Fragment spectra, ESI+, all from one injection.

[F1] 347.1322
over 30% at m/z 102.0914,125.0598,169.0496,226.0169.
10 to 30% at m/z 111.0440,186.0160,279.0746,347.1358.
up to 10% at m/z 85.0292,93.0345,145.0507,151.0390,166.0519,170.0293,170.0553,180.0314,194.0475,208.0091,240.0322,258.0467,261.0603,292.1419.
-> Ion C13H24NaO9+, likely [M+Na]+ of C13H24O9; structure open. This scan alone may not settle the call. Eluted at 64 s.
Assigned peaks: m/z 85.0292 C4H5O2+; m/z 93.0345 C6H5O+; m/z 111.0440 C6H7O2+; m/z 125.0598 C7H9O2+; m/z 151.0390 C8H7O3+; m/z 169.0496 C8H9O4+; m/z 186.0160 C7H6O6+•

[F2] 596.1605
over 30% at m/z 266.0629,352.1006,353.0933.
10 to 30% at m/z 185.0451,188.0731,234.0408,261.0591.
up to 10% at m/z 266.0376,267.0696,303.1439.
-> Formula candidates: C26H30NO15+, score 0.78. Assuming C26H30NO15+: peaks explained: 353.0933 C9H21O14+, 303.1439 C14H23O7+, 267.0696 C9H15O9+, 261.0591 C10H13O8+, 234.0408 C11H8NO5+, 185.0451 C8H9O5+. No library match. Eluted at 65 s.

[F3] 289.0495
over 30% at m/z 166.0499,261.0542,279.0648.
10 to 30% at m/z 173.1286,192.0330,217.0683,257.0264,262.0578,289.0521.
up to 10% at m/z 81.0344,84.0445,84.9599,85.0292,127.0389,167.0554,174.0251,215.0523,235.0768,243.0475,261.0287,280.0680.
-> Reads as iron adduct ion (FeC12H18O3Na+). This scan alone may not settle the call. Eluted at 65 s.

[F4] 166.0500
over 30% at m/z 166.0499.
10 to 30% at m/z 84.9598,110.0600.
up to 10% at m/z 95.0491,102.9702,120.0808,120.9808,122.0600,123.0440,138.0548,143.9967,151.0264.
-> Composition C8H8NO3+; not identified further. May be an in-source fragment. Eluted at 66 s.
Assigned peaks: m/z 95.0491 C6H7O+ loss of C2HNO2; m/z 110.0600 C6H8NO+ loss of C2O2; m/z 122.0600 C7H8NO+ loss of CO2; m/z 123.0440 C7H7O2+ loss of HNCO; m/z 138.0548 C7H8NO2+ loss of CO; m/z 151.0264 C7H5NO3+•; m/z 166.0499 C8H8NO3+ (precursor)

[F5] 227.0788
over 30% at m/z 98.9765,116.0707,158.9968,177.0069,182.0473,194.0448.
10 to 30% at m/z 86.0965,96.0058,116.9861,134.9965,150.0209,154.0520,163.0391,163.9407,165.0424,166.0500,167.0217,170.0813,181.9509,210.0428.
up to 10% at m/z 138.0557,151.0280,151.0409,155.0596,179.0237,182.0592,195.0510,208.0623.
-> Composition C11H12N2NaO2+; not identified further. This ion alone may not settle the call. Eluted at 66 s.

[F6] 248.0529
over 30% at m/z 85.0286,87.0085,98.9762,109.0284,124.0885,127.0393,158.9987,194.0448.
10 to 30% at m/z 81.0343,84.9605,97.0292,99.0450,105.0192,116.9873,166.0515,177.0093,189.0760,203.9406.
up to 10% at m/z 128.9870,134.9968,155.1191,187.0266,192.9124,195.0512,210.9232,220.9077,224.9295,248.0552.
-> Tentative composition C12H10NO5+. Eluted at 66 s.
Assigned peaks: m/z 81.0343 C5H5O+; m/z 85.0286 C4H5O2+; m/z 87.0085 C3H3O3+; m/z 97.0292 C5H5O2+; m/z 105.0192 C3H5O4+; m/z 109.0284 C6H5O2+; m/z 127.0393 C6H7O3+; m/z 194.0448 C9H8NO4+ loss of C3H2O; m/z 248.0552 C12H10NO5+ (precursor)

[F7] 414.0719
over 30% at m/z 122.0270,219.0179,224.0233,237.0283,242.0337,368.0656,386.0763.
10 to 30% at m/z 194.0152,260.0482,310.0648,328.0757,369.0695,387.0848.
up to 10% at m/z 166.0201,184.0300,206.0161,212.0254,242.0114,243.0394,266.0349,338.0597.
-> Neutral losses: CO to 386.0763, CH2O2 to 368.0656. Formula candidates: C19H16ClF3NO4+, score 0.49. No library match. Eluted at 68 s.

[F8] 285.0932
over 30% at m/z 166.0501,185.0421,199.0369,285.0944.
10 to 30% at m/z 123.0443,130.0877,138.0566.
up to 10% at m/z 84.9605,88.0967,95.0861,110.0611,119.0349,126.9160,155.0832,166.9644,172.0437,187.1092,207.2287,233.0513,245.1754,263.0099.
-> Ion C11H18NaO7+, likely [M+Na]+ of C11H18O7; structure open. Eluted at 70 s.
Assigned peaks: m/z 95.0861 C7H11+; m/z 123.0443 C7H7O2+; m/z 185.0421 C6H10NaO5+; m/z 285.0944 C11H18NaO7+ (precursor)

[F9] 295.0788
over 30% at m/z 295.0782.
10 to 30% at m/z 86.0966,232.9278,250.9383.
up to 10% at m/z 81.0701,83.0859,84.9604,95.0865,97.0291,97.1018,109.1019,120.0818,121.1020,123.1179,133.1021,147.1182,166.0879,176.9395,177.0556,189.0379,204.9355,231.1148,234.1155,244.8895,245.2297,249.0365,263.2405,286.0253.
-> Likely inorganic or metal-containing ion. This scan alone may not settle the call. Eluted at 70 s.

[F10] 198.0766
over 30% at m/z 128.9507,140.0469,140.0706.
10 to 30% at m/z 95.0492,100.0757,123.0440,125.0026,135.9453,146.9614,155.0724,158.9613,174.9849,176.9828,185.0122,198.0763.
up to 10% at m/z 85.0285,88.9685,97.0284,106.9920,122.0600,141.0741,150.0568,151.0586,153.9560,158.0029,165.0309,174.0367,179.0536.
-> Tentative composition C9H12NO4+. This scan alone may not settle the call. Eluted at 72 s.
Assigned peaks: m/z 85.0285 C4H5O2+; m/z 95.0492 C6H7O+; m/z 97.0284 C5H5O2+; m/z 100.0757 C5H10NO+ loss of C4H2O3; m/z 122.0600 C7H8NO+ loss of C2H4O3; m/z 123.0440 C7H7O2+ loss of C2H5NO2; m/z 140.0469 C7H8O3+•; m/z 140.0706 C7H10NO2+ loss of C2H2O2; m/z 198.0763 C9H12NO4+ (precursor)

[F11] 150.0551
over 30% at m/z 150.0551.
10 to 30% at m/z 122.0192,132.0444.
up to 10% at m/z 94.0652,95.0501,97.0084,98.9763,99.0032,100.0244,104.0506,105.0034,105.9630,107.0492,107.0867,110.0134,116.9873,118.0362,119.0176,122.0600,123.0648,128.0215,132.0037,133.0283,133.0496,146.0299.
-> Tentative composition C8H8NO2+. May be an in-source fragment. Eluted at 72 s.

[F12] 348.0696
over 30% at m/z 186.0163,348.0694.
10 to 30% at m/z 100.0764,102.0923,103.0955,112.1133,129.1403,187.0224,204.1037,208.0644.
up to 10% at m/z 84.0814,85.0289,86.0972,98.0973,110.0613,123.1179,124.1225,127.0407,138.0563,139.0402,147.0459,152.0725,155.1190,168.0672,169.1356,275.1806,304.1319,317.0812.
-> Composition C14H15NNaO8+; not identified further. This ion alone may not settle the call. Eluted at 73 s.

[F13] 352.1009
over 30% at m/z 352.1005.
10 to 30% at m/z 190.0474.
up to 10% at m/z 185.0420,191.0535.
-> Ion C14H19NNaO8+, likely [M+Na]+ of C14H19NO8; structure open. Eluted at 73 s.
Assigned peaks: m/z 185.0420 C6H10NaO5+; m/z 190.0474 C8H9NNaO3+; m/z 352.1005 C14H19NNaO8+ (precursor)
Chance of each structure for C14H19NO8 [M+Na]+: Lithospermoside, N#CC=C1C=CC(O)C(O)C1OC1OC(CO)C(O)C(O)C1O (10%); other (90%)

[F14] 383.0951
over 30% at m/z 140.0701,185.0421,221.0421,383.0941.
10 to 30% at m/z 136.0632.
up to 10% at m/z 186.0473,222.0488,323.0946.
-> Likely COc1cc(C(=O)OC2OC(CO)C(O)C(O)C2O)cc(O)c1OC or a close isomer (C15H20O10, [M+Na]+). Eluted at 74 s.
Assigned peaks: m/z 185.0421 C6H10NaO5+; m/z 221.0421 C9H10NaO5+; m/z 383.0941 C15H20NaO10+ (precursor)
Chance of each structure for C15H20O10 [M+Na]+: Benzoic acid + 1O, 2MeO, O-Hex, COc1cc(C(=O)OC2OC(CO)C(O)C(O)C2O)cc(OC)c1O (11%); Glucosyringic acid, COc1cc(C(=O)O)cc(OC)c1OC1OC(CO)C(O)C(O)C1O (10%); COc1cc(C(=O)OC2OC(CO)C(O)C(O)C2O)cc(O)c1OC (6%); other (73%)

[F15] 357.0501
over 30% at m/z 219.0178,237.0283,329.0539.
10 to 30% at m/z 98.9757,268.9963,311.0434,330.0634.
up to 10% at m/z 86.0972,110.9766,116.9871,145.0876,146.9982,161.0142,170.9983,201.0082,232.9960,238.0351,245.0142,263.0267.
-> Neutral losses: CO to 329.0539, CH2O2 to 311.0434. Formula candidates: C12H13N4O7S+, score 0.54. The first would be C12H12N4O7S as [M+H]+. Assuming C12H13N4O7S+: fragments: 329.0539 C11H13N4O6S+, 311.0434 C11H11N4O5S+, 268.9963 C8H5N4O5S+, 238.0351 C10H8NO6+, 237.0283 C5H9N4O5S+, 219.0178 C5H7N4O4S+, 201.0082 C5H5N4O3S+. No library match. Eluted at 74 s.

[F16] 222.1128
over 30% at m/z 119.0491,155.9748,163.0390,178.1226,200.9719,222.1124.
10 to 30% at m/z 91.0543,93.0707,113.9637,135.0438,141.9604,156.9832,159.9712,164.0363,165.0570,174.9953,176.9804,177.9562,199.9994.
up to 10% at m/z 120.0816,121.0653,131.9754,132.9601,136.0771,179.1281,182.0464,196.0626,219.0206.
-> Composition C12H16NO3+; not identified further. Eluted at 75 s.

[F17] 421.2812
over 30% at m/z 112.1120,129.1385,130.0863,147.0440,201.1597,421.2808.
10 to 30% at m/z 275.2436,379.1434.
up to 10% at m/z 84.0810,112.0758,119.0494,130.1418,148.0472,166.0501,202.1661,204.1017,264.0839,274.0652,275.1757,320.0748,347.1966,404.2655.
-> Ion C22H37N4O4+, likely [M+H]+ of C22H36N4O4; structure open. Eluted at 75 s.
Assigned peaks: m/z 84.0810 C5H10N+; m/z 112.0758 C6H10NO+; m/z 112.1120 C7H14N+; m/z 119.0494 C8H7O+; m/z 129.1385 C7H17N2+; m/z 130.0863 C6H12NO2+; m/z 147.0440 C9H7O2+; m/z 166.0501 C8H8NO3+; m/z 201.1597 C10H21N2O2+; m/z 204.1017 C12H14NO2+; m/z 275.1757 C16H23N2O2+; m/z 275.2436 C13H31N4O2+; m/z 347.1966 C19H27N2O4+ loss of C3H10N2; m/z 421.2808 C22H37N4O4+ (precursor)

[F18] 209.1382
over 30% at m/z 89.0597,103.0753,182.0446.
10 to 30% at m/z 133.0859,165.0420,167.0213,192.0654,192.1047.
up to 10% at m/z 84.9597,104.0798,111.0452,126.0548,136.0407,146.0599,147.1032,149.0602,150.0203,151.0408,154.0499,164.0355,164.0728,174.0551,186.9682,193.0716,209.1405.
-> Tentatively COCCOCCOCCOCCO (C9H20O5, [M+H]+). Likely class: Organooxygen compounds. Eluted at 77 s.
Assigned peaks: m/z 89.0597 C4H9O2+; m/z 103.0753 C5H11O2+; m/z 133.0859 C6H13O3+ loss of C3H8O2; m/z 209.1405 C9H21O5+ (precursor)
Chance of each structure for C9H20O5 [M+H]+: COCCOCCOCCOCCO (68%); other (32%)

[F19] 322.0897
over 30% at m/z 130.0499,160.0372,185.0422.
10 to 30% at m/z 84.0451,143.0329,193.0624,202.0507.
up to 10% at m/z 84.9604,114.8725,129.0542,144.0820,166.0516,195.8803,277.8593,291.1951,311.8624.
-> Neutral losses: C6H10O5 to 160.0372. Small ions: 130.0499 C5H8NO3+, 84.0451 C4H6NO+. Formula: undetermined. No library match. Eluted at 77 s.

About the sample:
Organism: Zea mays with Bacillus subtilis
Mass spectrometer: Q-Exactive
Preparation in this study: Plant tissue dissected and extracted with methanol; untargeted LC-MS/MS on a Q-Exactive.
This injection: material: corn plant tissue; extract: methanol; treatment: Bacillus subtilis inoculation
Data set: Corn-Bacillus Interaction V
